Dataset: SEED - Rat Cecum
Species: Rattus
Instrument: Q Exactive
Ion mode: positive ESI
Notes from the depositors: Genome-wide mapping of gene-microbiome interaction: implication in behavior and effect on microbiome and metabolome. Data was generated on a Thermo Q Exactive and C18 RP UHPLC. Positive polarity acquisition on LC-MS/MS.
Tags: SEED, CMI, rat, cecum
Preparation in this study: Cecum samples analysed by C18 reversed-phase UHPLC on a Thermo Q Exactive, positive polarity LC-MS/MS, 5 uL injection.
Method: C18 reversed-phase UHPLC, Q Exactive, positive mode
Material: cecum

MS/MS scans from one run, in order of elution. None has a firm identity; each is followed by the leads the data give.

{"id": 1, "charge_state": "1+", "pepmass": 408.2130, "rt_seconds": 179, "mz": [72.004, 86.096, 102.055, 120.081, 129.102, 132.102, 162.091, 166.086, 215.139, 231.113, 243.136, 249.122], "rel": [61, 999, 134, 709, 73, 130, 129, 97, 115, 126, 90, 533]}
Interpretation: [M+H]+ of C20H29N3O6; a weak lead is Glu-Phe-Ile, CCC(C)C(NC(=O)C(Cc1ccccc1)NC(=O)C(N)CCC(=O)O)C(=O)O or something close to it. Confidence 0.52.
Structure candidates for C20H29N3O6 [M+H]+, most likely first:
  Glu-Phe-Ile, CCC(C)C(NC(=O)C(Cc1ccccc1)NC(=O)C(N)CCC(=O)O)C(=O)O, p=7%
  Glu-Phe-Leu, CC(C)CC(NC(=O)C(Cc1ccccc1)NC(=O)C(N)CCC(=O)O)C(=O)O, p=7%
  other, p=86%

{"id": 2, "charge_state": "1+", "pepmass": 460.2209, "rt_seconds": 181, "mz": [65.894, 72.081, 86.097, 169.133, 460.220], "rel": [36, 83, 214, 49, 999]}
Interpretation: Tentative composition C25H31N3NaO4+. A better scan would help confirm this. Confidence 0.80.
Structure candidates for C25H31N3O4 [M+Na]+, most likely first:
  Dicoumaroyl Spermidine, O=C(C=Cc1ccc(O)cc1)NCCCCNCCCNC(=O)C=Cc1ccc(O)cc1, p=10%
  O=C1CC(c2ccc(O)cc2)NCCCN(C(=O)C=Cc2ccc(O)cc2)CCCCN1, p=9%
  Lunarine, O=C1CCC23C=CC(=O)NCCCCNCCCNC(=O)C=Cc4ccc(c2c4)OC3C1, p=6%
  other, p=75%

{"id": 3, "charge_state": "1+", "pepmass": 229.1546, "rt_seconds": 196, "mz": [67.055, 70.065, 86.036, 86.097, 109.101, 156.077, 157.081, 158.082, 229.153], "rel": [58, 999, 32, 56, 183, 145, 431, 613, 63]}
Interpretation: C11H21N2O3+; most likely C11H20N2O3 as [M+H]+. No structure assigned. Confidence 0.81.
Structure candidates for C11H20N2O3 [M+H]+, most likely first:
  Pro-ile, CCC(C)C(NC(=O)C1CCCN1)C(=O)O, p=13%
  other, p=87%

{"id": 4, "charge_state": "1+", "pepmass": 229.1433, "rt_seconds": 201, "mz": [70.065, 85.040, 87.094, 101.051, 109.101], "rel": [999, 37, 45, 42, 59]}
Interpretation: Low-mass fragments fit 109.101 C8H13+, 70.065 C4H8N+. Formula: undetermined. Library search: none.

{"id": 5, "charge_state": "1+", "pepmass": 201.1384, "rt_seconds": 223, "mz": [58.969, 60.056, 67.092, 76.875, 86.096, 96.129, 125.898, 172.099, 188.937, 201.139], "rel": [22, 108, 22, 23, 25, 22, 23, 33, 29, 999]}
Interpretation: Composition C13H17N2+; not identified further. A better scan would help confirm this.

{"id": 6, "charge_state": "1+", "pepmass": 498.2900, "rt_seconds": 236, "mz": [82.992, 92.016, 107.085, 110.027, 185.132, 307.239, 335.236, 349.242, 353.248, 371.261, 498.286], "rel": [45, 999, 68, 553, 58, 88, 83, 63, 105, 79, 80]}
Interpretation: Tentative composition C26H44NO6S+. Likely class: Steroids and steroid derivatives. Confidence 0.88.

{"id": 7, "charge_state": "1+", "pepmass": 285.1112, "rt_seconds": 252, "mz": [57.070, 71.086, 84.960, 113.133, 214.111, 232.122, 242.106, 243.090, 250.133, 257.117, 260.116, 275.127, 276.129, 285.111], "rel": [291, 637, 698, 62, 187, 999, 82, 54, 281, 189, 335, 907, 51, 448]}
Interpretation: Probably not a sample metabolite as such: calcium adduct ion, CaC11H21N2O4+. Confidence 0.53.

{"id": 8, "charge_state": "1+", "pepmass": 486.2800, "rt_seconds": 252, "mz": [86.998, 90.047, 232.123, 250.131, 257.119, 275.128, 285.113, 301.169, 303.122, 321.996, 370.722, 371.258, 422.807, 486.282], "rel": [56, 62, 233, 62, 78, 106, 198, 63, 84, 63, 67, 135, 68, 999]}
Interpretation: Tentative composition C26H41NNaO6+. This ion alone may not settle the call. Confidence 0.61.

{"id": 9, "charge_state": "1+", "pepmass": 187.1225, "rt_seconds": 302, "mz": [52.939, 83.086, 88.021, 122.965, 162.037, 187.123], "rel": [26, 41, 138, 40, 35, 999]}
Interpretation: Tentative composition C12H15N2+.

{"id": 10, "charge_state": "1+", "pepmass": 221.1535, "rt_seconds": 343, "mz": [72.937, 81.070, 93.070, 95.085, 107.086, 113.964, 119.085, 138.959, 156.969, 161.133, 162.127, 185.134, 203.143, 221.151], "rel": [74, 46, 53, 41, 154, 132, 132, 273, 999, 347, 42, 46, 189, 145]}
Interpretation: Precursor loses H2O to 203.143, C2H4O2 to 161.133. Tentative composition C14H21O2+. A better scan would help confirm this. Much of the strong signal is not assigned to this ion.

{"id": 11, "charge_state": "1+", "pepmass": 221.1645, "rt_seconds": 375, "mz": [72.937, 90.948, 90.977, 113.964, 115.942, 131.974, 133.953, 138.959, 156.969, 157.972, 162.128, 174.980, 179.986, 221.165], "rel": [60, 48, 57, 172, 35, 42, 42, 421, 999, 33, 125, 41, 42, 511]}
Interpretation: Likely inorganic or metal-containing ion. Confidence 0.80.

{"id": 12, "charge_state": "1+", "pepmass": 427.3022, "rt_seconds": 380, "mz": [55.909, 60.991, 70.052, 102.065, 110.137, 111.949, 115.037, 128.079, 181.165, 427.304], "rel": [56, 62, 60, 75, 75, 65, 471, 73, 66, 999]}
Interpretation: Composition C22H44NaO6+; not identified further. A better scan would help confirm this.

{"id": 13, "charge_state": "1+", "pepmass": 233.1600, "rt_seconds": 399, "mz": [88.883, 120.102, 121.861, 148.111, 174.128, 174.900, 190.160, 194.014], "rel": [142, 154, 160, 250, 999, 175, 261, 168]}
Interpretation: Low-mass fragments fit 120.102 C5H14NO2+. Formula: undetermined. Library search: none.

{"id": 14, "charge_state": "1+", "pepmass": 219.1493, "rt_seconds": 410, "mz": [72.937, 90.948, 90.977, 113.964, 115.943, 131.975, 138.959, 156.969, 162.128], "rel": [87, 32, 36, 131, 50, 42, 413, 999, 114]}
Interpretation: Composition C13H19N2O+; not identified further. A better scan would help confirm this. Much of the strong signal is not assigned to this ion.

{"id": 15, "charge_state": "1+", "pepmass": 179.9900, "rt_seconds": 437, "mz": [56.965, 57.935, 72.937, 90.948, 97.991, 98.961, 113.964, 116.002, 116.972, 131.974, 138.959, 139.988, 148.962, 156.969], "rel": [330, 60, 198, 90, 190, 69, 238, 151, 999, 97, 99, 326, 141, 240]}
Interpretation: Likely inorganic or metal-containing ion. Confidence 0.80.
